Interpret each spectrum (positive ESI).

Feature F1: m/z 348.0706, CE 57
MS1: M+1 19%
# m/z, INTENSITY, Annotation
60.9092, 0.02, 
97.0284, 0.07, C5H5O2+
119.0352, 0.06, C5H3N4+
134.9531, 0.03, 
136.0618, 1.00, C5H6N5+ protonated adenine
137.0458, 0.04, C5H5N4O+
200.7745, 0.03, 
264.1878, 0.03, 
348.0714, 0.10, precursor
Result: Likely adenosine 5'-monophosphate, Nc1ncnc2c1ncn2C1OC(COP(=O)(O)O)C(O)C1O (C10H14N5O7P, [M+H]+). Class: Purine nucleotides. Observed at 9.0 min.
Structure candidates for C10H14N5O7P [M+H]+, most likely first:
- adenosine 5'-monophosphate, Nc1ncnc2c1ncn2C1OC(COP(=O)(O)O)C(O)C1O (0.77)
- 2'-Adenylic acid, Nc1ncnc2c1ncn2C1OC(CO)C(O)C1OP(=O)(O)O (0.04)
- 3'-AMP, Nc1ncnc2c1ncn2C1OC(CO)C(OP(=O)(O)O)C1O (0.03)
- not listed (0.16)

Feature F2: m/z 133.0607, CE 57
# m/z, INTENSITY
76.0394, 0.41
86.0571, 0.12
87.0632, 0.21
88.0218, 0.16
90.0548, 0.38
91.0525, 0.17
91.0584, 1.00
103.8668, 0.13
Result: Ion C4H9N2O3+, likely [M+H]+ of C4H8N2O3; structure open. Some main peaks are unassigned, so the spectrum may be mixed. The spectrum may be mixed. Observed at 9.0 min.

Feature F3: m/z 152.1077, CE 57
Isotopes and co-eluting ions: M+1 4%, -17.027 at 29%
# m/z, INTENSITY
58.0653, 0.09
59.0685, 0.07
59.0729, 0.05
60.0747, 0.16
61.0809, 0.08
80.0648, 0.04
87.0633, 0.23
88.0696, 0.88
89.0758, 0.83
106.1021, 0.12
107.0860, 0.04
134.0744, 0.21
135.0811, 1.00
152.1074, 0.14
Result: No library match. No confident formula. Mass differences fit NH3 to 135.0811, CH2O2 to 106.1021. Small ions: 58.0653 C3H8N+. Observed at 9.0 min.

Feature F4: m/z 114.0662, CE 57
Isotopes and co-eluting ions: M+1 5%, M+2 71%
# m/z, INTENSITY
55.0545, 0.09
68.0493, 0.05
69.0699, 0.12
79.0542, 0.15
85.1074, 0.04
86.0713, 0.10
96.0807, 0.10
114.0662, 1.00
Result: Composition C4H8N3O+; not identified further. A better scan would help confirm this. Observed at 9.0 min.

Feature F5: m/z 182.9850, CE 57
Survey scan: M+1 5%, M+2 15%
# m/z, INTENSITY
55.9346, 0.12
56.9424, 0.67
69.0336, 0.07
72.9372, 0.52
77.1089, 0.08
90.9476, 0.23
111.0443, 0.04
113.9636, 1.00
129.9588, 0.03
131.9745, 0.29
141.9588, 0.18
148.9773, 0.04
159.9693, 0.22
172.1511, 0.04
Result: Likely inorganic or metal-containing ion. Observed at 9.0 min.

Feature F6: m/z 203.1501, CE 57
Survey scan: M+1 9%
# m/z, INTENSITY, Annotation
70.0652, 0.81, C4H8N+
71.0604, 0.24, C3H7N2+
72.0809, 0.05, C4H10N+
88.0870, 0.25, C3H10N3+
115.0867, 0.02, 
116.0706, 0.25, C5H10NO2+
158.0924, 0.05, C6H12N3O2+
158.1287, 0.16, C7H16N3O+
203.1501, 1.00, precursor
Result: Tentatively Symmetric dimethylarginine, CN=C(NC)NCCCC(N)C(=O)O (C8H18N4O2, [M+H]+). Class: Carboxylic acids and derivatives. Observed at 9.0 min.
Structure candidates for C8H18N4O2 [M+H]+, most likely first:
- Symmetric dimethylarginine, CN=C(NC)NCCCC(N)C(=O)O (0.52)
- N,N-dimethylarginine, [H]N=C(NCCCC(N)C(=O)O)N(C)C (0.12)
- not listed (0.36)

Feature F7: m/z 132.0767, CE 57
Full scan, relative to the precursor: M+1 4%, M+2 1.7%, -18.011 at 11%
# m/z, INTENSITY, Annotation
86.0964, 0.03, 
87.0553, 0.04, C3H7N2O+
90.0550, 1.00, C3H8NO2+
132.0768, 0.53, precursor
Result: Likely Creatine, CN(CC(=O)O)C(=N)N (C4H9N3O2, [M+H]+). Class: Carboxylic acids and derivatives. Observed at 9.0 min.
Structure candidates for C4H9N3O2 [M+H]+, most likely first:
- Creatine, CN(CC(=O)O)C(=N)N (0.88)
- not listed (0.12)

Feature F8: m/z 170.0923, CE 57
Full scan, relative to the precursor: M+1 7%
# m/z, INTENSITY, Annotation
56.0497, 0.10, C3H6N+
68.0495, 0.04, 
81.0447, 0.12, C4H5N2+
83.0603, 0.21, C4H7N2+
95.0604, 0.02, 
96.0682, 0.16, 
97.0761, 0.06, C5H9N2+
109.0760, 0.16, C6H9N2+
124.0064, 0.06, 
124.0869, 1.00, C6H10N3+
170.0924, 0.29, precursor
Result: Likely 1-Methyl-L-histidine, Cn1cnc(CC(N)C(=O)O)c1 (C7H11N3O2, [M+H]+). Class: Carboxylic acids and derivatives. Observed at 9.0 min.
Structure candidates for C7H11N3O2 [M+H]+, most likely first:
- 1-Methyl-L-histidine, Cn1cnc(CC(N)C(=O)O)c1 (0.88)
- not listed (0.12)

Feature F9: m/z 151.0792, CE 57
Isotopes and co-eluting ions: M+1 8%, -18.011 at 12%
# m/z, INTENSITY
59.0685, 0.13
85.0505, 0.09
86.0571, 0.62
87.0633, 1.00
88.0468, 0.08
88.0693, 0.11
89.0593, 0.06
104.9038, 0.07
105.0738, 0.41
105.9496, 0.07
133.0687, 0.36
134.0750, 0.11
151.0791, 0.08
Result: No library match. No confident formula. Mass differences fit H2O to 133.0687, CH2O2 to 105.0738, CH2O2 + H2O to 87.0633. Small ions: 89.0593 C4H9O2+. Observed at 9.0 min.

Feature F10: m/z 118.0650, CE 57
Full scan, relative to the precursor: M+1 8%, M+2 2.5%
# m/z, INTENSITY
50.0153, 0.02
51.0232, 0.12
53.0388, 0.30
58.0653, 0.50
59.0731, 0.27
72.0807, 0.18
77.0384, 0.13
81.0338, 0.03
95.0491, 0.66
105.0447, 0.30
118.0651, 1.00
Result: Composition C8H8N+; not identified further. Observed at 9.0 min.

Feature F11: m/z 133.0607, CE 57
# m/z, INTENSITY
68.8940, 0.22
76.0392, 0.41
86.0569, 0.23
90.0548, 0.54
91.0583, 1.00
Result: Ion C4H9N2O3+, likely [M+H]+ of C4H8N2O3; structure open. The spectrum may be mixed. Observed at 9.0 min.

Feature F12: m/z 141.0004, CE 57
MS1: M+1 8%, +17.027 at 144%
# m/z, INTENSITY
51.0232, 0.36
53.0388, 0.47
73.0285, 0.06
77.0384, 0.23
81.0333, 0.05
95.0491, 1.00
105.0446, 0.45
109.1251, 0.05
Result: Composition C6H5O2S+; not identified further. Some main peaks are unassigned, so the spectrum may be mixed. Observed at 9.1 min.

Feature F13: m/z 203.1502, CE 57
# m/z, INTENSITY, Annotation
66.9286, 0.03, 
70.0652, 0.83, C4H8N+
71.0603, 0.26, C3H7N2+
72.0806, 0.04, C4H10N+
88.0869, 0.23, C3H10N3+
116.0707, 0.24, C5H10NO2+
158.0915, 0.04, C6H12N3O2+
158.1285, 0.17, C7H16N3O+
203.1501, 1.00, precursor
Result: Tentatively Symmetric dimethylarginine, CN=C(NC)NCCCC(N)C(=O)O (C8H18N4O2, [M+H]+). Class: Carboxylic acids and derivatives. Observed at 9.1 min.
Structure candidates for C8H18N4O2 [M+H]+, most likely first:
- Symmetric dimethylarginine, CN=C(NC)NCCCC(N)C(=O)O (0.52)
- N,N-dimethylarginine, [H]N=C(NCCCC(N)C(=O)O)N(C)C (0.12)
- not listed (0.36)

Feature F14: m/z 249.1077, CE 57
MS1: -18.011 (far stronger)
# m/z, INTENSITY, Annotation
56.0497, 0.39, C3H6N+
57.0336, 0.07, C3H5O+
58.0654, 0.06, C3H8N+
74.0601, 1.00, C3H8NO+
84.0443, 0.48, C4H6NO+
102.0549, 0.11, C4H8NO2+
130.0501, 0.19, C5H8NO3+
148.0601, 0.49, C5H10NO4+
161.0961, 0.10, 
194.9855, 0.07, 
203.0480, 0.07, 
231.0974, 0.12, C9H15N2O5+
249.1079, 0.54, precursor
Result: Likely Thr-Glu, CC(O)C(N)C(=O)NC(CCC(=O)O)C(=O)O or a close isomer (C9H16N2O6, [M+H]+). Class: Carboxylic acids and derivatives. Observed at 9.1 min.
Structure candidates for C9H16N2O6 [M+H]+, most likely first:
- Thr-Glu, CC(O)C(N)C(=O)NC(CCC(=O)O)C(=O)O (0.72)
- not listed (0.28)

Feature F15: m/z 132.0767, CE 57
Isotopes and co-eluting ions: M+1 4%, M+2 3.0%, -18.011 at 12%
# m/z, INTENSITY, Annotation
86.0961, 0.04, 
87.0552, 0.04, C3H7N2O+
90.0550, 1.00, C3H8NO2+
114.0662, 0.03, 
132.0767, 0.60, precursor
Result: Likely Creatine, CN(CC(=O)O)C(=N)N (C4H9N3O2, [M+H]+). Class: Carboxylic acids and derivatives. Observed at 9.1 min.
Structure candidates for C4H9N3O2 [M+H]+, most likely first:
- Creatine, CN(CC(=O)O)C(=N)N (0.88)
- not listed (0.12)

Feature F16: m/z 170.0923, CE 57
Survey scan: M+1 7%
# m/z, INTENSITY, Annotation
56.0496, 0.09, C3H6N+
72.0807, 0.06, C4H10N+
81.0446, 0.09, C4H5N2+
83.0604, 0.17, C4H7N2+
93.0575, 0.04, 
95.0491, 0.05, C6H7O+
96.0682, 0.11, 
97.0761, 0.05, C5H9N2+
98.9839, 0.04, 
109.0760, 0.16, C6H9N2+
124.0869, 1.00, C6H10N3+
141.0004, 0.03, 
151.9824, 0.04, 
170.0927, 0.33, precursor
Result: Likely 1-Methyl-L-histidine, Cn1cnc(CC(N)C(=O)O)c1 (C7H11N3O2, [M+H]+). Class: Carboxylic acids and derivatives. Observed at 9.1 min.
Structure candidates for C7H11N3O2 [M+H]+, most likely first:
- 1-Methyl-L-histidine, Cn1cnc(CC(N)C(=O)O)c1 (0.87)
- not listed (0.13)

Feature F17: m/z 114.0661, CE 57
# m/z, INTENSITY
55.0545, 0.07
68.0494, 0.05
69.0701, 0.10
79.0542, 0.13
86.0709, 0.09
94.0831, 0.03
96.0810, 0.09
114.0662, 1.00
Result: Composition C4H8N3O+; not identified further. A better scan would help confirm this. Observed at 9.1 min.

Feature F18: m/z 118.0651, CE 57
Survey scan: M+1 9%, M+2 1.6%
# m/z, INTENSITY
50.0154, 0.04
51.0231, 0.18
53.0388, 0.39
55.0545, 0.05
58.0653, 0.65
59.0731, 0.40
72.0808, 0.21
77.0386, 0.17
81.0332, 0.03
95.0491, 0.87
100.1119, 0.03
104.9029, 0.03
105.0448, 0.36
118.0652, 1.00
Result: Composition C8H8N+; not identified further. Observed at 9.1 min.

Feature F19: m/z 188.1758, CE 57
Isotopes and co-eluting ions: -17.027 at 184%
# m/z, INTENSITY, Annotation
72.0808, 1.00, C4H10N+
74.9752, 0.05, 
100.0757, 0.72, C5H10NO+
114.0911, 0.06, C6H12NO+
171.1495, 0.26, C9H19N2O+
188.1755, 0.21, precursor
Result: Tentatively N1-Acetylspermidine, CC(=O)NCCCNCCCCN (C9H21N3O, [M+H]+). Class: Carboximidic acids and derivatives. Observed at 9.1 min.
Structure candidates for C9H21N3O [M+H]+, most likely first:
- N1-Acetylspermidine, CC(=O)NCCCNCCCCN (0.52)
- N8-Acetylspermidine, CC(=O)NCCCCNCCCN (0.06)
- not listed (0.42)

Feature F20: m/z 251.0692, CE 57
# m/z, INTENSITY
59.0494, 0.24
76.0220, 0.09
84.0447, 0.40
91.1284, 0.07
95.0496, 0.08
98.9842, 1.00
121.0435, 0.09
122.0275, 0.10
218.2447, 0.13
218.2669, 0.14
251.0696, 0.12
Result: Composition C8H15N2O5S+; not identified further. A better scan would help confirm this. Some main peaks are unassigned, so the spectrum may be mixed. Observed at 9.1 min.

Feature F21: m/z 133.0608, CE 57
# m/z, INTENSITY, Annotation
63.9153, 0.19, 
76.0393, 1.00, C2H6NO2+
91.0585, 0.53, 
Result: Ion C4H9N2O3+, likely [M+H]+ of C4H8N2O3; structure open. Observed at 9.1 min.

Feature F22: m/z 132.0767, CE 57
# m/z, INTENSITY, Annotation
86.0963, 0.08, 
87.0552, 0.04, C3H7N2O+
90.0550, 1.00, C3H8NO2+
114.0659, 0.04, C4H8N3O+
132.0768, 0.60, precursor
Result: Likely Creatine, CN(CC(=O)O)C(=N)N (C4H9N3O2, [M+H]+). Class: Carboxylic acids and derivatives. Observed at 9.2 min.
Structure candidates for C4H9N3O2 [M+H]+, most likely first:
- Creatine, CN(CC(=O)O)C(=N)N (0.88)
- not listed (0.12)

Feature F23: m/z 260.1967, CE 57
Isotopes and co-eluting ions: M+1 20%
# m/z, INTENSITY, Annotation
56.0495, 0.06, C3H6N+
84.0808, 1.00, C5H10N+
86.0964, 0.45, C5H12N+
98.0959, 0.02, 
100.0752, 0.06, C5H10NO+
101.1073, 0.04, C5H13N2+
104.9067, 0.02, 
129.1022, 0.40, C6H13N2O+
130.0862, 0.35, C6H12NO2+
144.1014, 0.05, C7H14NO2+
147.1127, 0.44, C6H15N2O2+
242.1856, 0.11, C12H24N3O2+
243.1700, 0.03, 
260.1967, 0.94, precursor
Result: [M+H]+ of C12H25N3O3; a weak lead is H-Lys-Leu-OH, CC(C)CC(NC(=O)C(N)CCCCN)C(=O)O or something close to it. Class: Carboxylic acids and derivatives. Observed at 9.2 min.
Structure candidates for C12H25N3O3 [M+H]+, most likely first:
- H-Lys-Leu-OH, CC(C)CC(NC(=O)C(N)CCCCN)C(=O)O (0.56)
- Lysyl-Isoleucine, CCC(C)C(NC(=O)C(N)CCCCN)C(=O)O (0.04)
- not listed (0.40)

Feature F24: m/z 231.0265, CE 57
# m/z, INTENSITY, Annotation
51.0231, 0.06, C4H3+
53.0388, 0.29, C4H5+
57.0701, 0.05, C4H9+
70.0652, 0.04, C4H8N+
77.0387, 0.10, C6H5+
88.0393, 0.05, C3H6NO2+
95.0491, 0.56, C6H7O+
98.9841, 0.08, 
105.0447, 0.26, C6H5N2+
116.0705, 0.06, 
133.0491, 0.04, 
141.0004, 0.64, C6H5O2S+
158.0270, 0.77, C6H8NO2S+
214.0894, 1.00, 
Result: Ion formula probably C8H11N2O2S2+. The spectrum may be mixed. Observed at 9.2 min.

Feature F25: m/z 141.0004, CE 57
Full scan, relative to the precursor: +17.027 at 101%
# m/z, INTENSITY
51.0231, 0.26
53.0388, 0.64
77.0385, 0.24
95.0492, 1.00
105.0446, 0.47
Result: Composition C6H5O2S+; not identified further. May be an in-source fragment. Some main peaks are unassigned, so the spectrum may be mixed. Observed at 9.2 min.

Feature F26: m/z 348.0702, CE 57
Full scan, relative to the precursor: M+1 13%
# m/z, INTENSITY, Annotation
72.0809, 0.03, 
97.0283, 0.07, C5H5O2+
119.0352, 0.05, C5H3N4+
136.0617, 1.00, C5H6N5+ protonated adenine
137.0457, 0.03, 
297.0061, 0.02, 
348.0705, 0.12, precursor
Result: Likely adenosine 5'-monophosphate, Nc1ncnc2c1ncn2C1OC(COP(=O)(O)O)C(O)C1O (C10H14N5O7P, [M+H]+). Class: Purine nucleotides. Observed at 9.2 min.
Structure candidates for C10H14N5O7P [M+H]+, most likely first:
- adenosine 5'-monophosphate, Nc1ncnc2c1ncn2C1OC(COP(=O)(O)O)C(O)C1O (0.77)
- 2'-Adenylic acid, Nc1ncnc2c1ncn2C1OC(CO)C(O)C1OP(=O)(O)O (0.04)
- 3'-AMP, Nc1ncnc2c1ncn2C1OC(CO)C(OP(=O)(O)O)C1O (0.03)
- not listed (0.16)

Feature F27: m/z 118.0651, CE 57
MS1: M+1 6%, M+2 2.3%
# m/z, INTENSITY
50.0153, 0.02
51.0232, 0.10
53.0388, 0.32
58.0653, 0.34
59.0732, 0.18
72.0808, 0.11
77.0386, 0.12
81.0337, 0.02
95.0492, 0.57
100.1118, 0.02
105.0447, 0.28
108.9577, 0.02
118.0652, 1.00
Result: Composition C8H8N+; not identified further. Observed at 9.2 min.

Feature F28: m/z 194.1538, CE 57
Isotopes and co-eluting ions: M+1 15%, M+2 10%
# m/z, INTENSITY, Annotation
55.0180, 0.02, C3H3O+
55.0543, 0.02, C4H7+
67.0542, 0.03, C5H7+
70.0651, 0.03, C4H8N+
79.0542, 0.03, C6H7+
81.0696, 0.03, C6H9+
84.0442, 0.02, C4H6NO+
84.0807, 0.02, C5H10N+
91.0539, 0.02, C7H7+
93.0696, 0.02, C7H9+
98.0598, 0.03, C5H8NO+
135.0438, 0.01, 
188.9244, 0.02, 
194.1538, 1.00, precursor
Result: Ion C12H20NO+, likely [M+H]+ of C12H19NO; structure open. Observed at 9.2 min.
Structure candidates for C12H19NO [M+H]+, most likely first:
- 1-azatricyclo[7.3.1.05,13]tridecan-2-one, O=C1CCC2CCCC3CCCN1C32 (0.15)
- 4-methyl-9-azatricyclo[7.3.0.03,5]dodecan-8-one, CC1C2CCC(=O)N3CCCC3CC12 (0.06)
- C=CCC1CCCC(=O)N2CCCC12 (0.05)
- not listed (0.74)

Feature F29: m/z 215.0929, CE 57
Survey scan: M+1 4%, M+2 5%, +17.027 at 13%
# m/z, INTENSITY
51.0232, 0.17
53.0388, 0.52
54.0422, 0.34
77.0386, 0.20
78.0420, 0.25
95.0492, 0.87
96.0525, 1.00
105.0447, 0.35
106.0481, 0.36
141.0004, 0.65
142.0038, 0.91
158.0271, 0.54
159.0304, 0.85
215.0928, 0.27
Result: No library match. No confident formula. Mass differences fit C4H8 to 159.0304. Small ions: 105.0447 C6H5N2+, 95.0492 C6H7O+, 77.0386 C6H5+, 53.0388 C4H5+, 51.0232 C4H3+. Observed at 9.2 min.

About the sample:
Organism: Homo sapiens; Rickettsia parkeri
Instrument: Thermo Q Exactive HF hybrid Orbitrap
Strain: A549
Material: A549 cells
Treatment: Rickettsia parkeri infection
Time: 4 days
This injection: genotype: Rickettsia parkeri & human
Data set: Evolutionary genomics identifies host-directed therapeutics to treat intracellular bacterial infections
